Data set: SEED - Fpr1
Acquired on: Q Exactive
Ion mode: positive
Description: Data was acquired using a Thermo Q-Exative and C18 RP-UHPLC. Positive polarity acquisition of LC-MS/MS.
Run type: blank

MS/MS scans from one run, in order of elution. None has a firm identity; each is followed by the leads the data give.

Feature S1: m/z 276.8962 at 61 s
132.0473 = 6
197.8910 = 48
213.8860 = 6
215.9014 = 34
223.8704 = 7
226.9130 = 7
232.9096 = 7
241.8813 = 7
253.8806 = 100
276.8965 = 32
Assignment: Likely inorganic or metal-containing ion. Confidence 0.80.

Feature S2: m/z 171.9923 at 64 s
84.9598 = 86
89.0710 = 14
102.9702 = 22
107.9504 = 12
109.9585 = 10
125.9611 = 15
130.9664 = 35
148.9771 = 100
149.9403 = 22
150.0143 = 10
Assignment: Likely inorganic or metal-containing ion. Confidence 0.80.

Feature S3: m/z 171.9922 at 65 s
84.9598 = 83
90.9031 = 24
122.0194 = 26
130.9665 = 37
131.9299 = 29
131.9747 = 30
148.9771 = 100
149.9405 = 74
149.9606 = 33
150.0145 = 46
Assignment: Likely inorganic or metal-containing ion. A better scan would help confirm this. Confidence 0.78.

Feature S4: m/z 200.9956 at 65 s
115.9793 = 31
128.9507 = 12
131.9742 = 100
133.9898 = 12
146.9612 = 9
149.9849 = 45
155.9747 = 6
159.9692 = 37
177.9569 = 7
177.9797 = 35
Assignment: Likely inorganic or metal-containing ion. Confidence 0.80.

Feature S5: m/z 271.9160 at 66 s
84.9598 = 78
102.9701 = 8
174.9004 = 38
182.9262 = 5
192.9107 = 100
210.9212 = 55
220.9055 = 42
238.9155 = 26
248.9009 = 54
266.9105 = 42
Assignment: Likely inorganic or metal-containing ion. Confidence 0.80.

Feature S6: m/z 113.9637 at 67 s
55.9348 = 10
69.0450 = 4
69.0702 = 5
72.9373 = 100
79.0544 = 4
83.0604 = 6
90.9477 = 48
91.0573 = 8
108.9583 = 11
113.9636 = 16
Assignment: Reads as iron adduct ion (FeC2H4NO+). Confidence 0.97.

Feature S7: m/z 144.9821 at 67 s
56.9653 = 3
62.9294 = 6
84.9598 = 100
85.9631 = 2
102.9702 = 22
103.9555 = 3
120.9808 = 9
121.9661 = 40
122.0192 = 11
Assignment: Likely inorganic or metal-containing ion. Confidence 0.80.

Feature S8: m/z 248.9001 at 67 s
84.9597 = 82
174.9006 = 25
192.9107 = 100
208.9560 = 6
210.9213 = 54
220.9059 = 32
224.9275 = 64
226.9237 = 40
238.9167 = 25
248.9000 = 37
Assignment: Likely inorganic or metal-containing ion. Confidence 0.80.

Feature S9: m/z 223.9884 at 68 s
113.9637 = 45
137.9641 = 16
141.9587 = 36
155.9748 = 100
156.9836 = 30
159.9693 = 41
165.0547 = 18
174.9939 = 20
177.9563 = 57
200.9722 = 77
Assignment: Likely inorganic or metal-containing ion. Confidence 0.80.

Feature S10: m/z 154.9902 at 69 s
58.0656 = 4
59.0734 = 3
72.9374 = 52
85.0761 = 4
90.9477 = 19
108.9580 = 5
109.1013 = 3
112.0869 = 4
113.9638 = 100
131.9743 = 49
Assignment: Likely inorganic or metal-containing ion. Confidence 0.80.

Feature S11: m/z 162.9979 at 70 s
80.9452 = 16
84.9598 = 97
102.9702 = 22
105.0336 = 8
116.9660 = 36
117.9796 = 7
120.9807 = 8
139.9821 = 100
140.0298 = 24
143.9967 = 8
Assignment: Likely inorganic or metal-containing ion. A better scan would help confirm this. Confidence 0.78.

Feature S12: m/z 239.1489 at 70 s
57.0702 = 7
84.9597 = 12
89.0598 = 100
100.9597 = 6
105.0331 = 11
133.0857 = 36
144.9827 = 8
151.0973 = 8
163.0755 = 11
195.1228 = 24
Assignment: [M+H]+ of C10H22O6, probably pentaethylene glycol, OCCOCCOCCOCCOCCO. Class: Organooxygen compounds. Confidence 0.83.
Candidates for C10H22O6 [M+H]+, with the chance of each: pentaethylene glycol, OCCOCCOCCOCCOCCO (0.83) | none of these (0.17)
Fragment ions: 57.0702 C4H9+ | 89.0598 C4H9O2+ (*CCOCCO) | 105.0331 C7H5O+ | 133.0857 C6H13O3+ (*CCOCCOCCO) | 151.0973 C6H15O4+ (*OCCOCCOCCO) | 195.1228 C8H19O5+

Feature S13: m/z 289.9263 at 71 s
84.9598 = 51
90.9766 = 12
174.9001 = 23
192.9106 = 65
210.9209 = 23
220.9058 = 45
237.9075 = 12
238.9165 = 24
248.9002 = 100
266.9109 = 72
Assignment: Likely inorganic or metal-containing ion. Confidence 0.80.

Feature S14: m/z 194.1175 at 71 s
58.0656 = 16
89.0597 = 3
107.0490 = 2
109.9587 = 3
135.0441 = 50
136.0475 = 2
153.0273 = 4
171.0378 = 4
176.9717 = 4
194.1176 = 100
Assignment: The ion is C11H16NO2+. A better scan would help confirm this. Confidence 0.97.
Candidates, with the chance of each: 4-[2-(methylamino)propyl]benzoic acid, CNC(C)Cc1ccc(C(=O)O)cc1 as [M+H]+ (0.05) | 3,4-Methylenedioxy-N-methylamphetamine (MDMA), CNC(C)Cc1ccc2c(c1)OCO2 as [M+H]+ (0.05) | (4-carboxyphenyl)methyl-trimethylazanium, C[N+](C)(C)Cc1ccc(C(=O)O)cc1 as [M]+ (0.05) | none of these (0.85)
Fragment ions: 58.0656 C3H8N+ | 107.0490 C7H7O+ | 135.0441 C8H7O2+ | 194.1176 C11H16NO2+ (precursor)

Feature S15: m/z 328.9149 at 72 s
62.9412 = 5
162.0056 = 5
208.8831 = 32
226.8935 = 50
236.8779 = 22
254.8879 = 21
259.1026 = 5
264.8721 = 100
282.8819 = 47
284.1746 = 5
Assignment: Likely inorganic or metal-containing ion. Confidence 0.80.

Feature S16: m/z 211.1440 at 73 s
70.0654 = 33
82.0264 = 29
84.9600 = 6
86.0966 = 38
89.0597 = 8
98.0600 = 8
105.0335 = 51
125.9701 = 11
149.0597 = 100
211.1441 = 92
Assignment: The ion is C11H19N2O2+.

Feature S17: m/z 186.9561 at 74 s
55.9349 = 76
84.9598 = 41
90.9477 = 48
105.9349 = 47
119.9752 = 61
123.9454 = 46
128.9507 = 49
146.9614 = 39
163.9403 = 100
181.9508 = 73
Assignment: Likely inorganic or metal-containing ion. Confidence 0.80.

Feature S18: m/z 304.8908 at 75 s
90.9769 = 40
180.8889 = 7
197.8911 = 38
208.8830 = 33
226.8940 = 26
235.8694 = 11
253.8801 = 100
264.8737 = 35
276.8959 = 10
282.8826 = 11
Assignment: Likely inorganic or metal-containing ion. Confidence 0.80.

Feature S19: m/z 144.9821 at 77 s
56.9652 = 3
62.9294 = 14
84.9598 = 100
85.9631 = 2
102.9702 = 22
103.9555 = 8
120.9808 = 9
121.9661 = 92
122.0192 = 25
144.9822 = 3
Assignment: Likely inorganic or metal-containing ion. Confidence 0.80.

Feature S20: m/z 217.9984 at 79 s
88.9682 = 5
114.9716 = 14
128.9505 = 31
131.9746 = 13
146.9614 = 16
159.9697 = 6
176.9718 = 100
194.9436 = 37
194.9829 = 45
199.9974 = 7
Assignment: Likely inorganic or metal-containing ion. Confidence 0.80.

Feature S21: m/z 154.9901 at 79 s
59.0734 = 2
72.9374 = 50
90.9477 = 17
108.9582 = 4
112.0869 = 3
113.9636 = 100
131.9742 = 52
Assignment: Likely inorganic or metal-containing ion. Confidence 0.80.

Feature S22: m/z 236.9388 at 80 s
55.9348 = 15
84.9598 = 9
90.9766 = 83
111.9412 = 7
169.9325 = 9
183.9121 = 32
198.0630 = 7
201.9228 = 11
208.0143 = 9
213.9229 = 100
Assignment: Likely inorganic or metal-containing ion. Confidence 0.80.

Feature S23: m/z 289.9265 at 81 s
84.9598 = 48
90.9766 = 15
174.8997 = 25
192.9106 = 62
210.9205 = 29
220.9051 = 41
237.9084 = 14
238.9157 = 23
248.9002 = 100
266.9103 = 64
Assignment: Likely inorganic or metal-containing ion. Confidence 0.80.

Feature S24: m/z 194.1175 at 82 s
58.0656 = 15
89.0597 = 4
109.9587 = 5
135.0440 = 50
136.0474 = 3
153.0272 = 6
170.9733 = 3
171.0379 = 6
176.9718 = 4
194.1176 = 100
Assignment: Ion C11H16NO2+, likely [M+H]+ of C11H15NO2; structure open. A better scan would help confirm this. Confidence 0.89.
Candidates for C11H15NO2 [M+H]+, with the chance of each: Butyl 4-aminobenzoate, CCCCOC(=O)c1ccc(N)cc1 (0.10) | none of these (0.90)
Fragment ions: 58.0656 C3H8N+ | 135.0440 C8H7O2+ | 194.1176 C11H16NO2+ (precursor)

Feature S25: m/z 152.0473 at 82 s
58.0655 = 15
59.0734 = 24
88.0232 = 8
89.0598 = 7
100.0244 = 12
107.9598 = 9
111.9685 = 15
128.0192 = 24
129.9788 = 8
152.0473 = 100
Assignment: Formula: undetermined. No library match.

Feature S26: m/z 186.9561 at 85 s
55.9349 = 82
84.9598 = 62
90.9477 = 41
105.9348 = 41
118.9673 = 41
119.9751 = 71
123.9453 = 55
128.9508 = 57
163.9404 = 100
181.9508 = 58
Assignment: Likely inorganic or metal-containing ion. Confidence 0.80.

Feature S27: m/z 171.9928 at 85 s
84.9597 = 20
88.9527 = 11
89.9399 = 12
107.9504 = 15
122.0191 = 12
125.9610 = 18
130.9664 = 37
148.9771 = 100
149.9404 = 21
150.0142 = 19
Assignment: Likely inorganic or metal-containing ion. Confidence 0.80.

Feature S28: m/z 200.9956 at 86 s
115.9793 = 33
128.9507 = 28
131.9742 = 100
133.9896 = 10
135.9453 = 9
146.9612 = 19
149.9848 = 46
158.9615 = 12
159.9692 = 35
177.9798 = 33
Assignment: Likely inorganic or metal-containing ion. Confidence 0.80.

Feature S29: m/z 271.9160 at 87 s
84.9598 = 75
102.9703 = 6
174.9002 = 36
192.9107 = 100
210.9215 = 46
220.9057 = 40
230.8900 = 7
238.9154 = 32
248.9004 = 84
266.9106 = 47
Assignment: Likely inorganic or metal-containing ion. Confidence 0.80.

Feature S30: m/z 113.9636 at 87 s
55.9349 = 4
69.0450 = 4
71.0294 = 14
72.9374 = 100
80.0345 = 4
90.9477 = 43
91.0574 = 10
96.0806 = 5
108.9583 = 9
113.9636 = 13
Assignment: Reads as iron adduct ion (FeC2H4NO+). Confidence 0.97.
